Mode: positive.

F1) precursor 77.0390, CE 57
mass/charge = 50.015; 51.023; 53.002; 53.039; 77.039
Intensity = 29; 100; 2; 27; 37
label = C4H2+•; C4H3+ (C2H2 lost); -; -; C6H5+ (precursor)
Annotation: Composition C6H5+; not identified further. Eluted at 5.3 min.

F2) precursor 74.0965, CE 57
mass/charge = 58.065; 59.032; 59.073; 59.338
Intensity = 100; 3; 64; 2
label = C3H8N+ (CH4 lost); -; -; -
Annotation: C4H12N+; most likely C4H11N as [M+H]+. No structure assigned. Likely class: Organonitrogen compounds. Eluted at 5.5 min.
Structure candidates, most likely first: 11% N,N-Dimethylethylamine, CCN(C)C as [M+H]+; 6% Tetramethylammonium, C[N+](C)(C)C as [M]+; 5% Diethylamine, CCNCC as [M+H]+; 4% Sec-Butylamine, CCC(C)N as [M+H]+; 74% something else

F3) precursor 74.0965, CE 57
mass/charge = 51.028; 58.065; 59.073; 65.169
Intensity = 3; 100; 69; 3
label = -; C3H8N+ (CH4 lost); -; -
Annotation: C4H12N+; most likely C4H11N as [M+H]+. No structure assigned. Likely class: Organonitrogen compounds. Eluted at 5.5 min.
Structure candidates, most likely first: 35% N,N-Dimethylethylamine, CCN(C)C as [M+H]+; 14% Tetramethylammonium, C[N+](C)(C)C as [M]+; 14% Diethylamine, CCNCC as [M+H]+; 37% something else

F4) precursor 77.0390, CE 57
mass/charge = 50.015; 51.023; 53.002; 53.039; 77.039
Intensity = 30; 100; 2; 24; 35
label = C4H2+•; C4H3+ (C2H2 lost); -; -; C6H5+ (precursor)
Annotation: [M+H-H2O]+ of C6H6O; best candidate, uncertain: Phenol, Oc1ccccc1. Eluted at 5.6 min.
Structure candidates for C6H6O [M+H-H2O]+, most likely first: 67% Phenol, Oc1ccccc1; 33% something else

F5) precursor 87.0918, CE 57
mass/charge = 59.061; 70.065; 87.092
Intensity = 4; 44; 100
label = C2H7N2+ (C2H4 lost); C4H8N+ (NH3 lost); C4H11N2+ (precursor)
Annotation: [M+H]+ of C4H10N2; best candidate, uncertain: Piperazine, C1CNCCN1. Eluted at 5.6 min.
Structure candidates for C4H10N2 [M+H]+, most likely first: 69% Piperazine, C1CNCCN1; 4% pyrrolidin-3-amine, NC1CCNC1; 27% something else

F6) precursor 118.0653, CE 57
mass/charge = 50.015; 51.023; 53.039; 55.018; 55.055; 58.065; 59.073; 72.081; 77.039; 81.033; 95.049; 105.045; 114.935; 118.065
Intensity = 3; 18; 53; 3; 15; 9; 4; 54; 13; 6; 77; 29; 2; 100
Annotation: Composition C8H8N+; not identified further. Eluted at 5.6 min.

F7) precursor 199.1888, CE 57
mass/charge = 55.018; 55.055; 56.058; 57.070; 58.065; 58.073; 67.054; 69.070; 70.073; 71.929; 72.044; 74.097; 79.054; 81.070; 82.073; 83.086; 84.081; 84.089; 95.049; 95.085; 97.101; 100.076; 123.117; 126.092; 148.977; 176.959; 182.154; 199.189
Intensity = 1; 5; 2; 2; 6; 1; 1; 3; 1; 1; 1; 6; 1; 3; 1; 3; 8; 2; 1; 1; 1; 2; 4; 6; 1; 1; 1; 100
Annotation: Fragments with one fitting formula: 74.097 C4H12N+. No formula scored well. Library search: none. Eluted at 5.6 min.

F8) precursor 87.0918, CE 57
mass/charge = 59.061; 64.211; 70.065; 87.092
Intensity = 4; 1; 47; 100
label = C2H7N2+ (C2H4 lost); -; C4H8N+ (NH3 lost); C4H11N2+ (precursor)
Annotation: [M+H]+ of C4H10N2; best candidate, uncertain: Piperazine, C1CNCCN1. Eluted at 5.7 min.
Structure candidates for C4H10N2 [M+H]+, most likely first: 69% Piperazine, C1CNCCN1; 4% pyrrolidin-3-amine, NC1CCNC1; 27% something else

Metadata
Source given for the study: Eggerthella lenta
MS platform: Thermo Q Exactive HF hybrid Orbitrap
Sample: strain: c; material: Bacterial culture supernatant; sample: HR_c_TP4i_2; time point: TP4; arg group: HR; time: 56
Data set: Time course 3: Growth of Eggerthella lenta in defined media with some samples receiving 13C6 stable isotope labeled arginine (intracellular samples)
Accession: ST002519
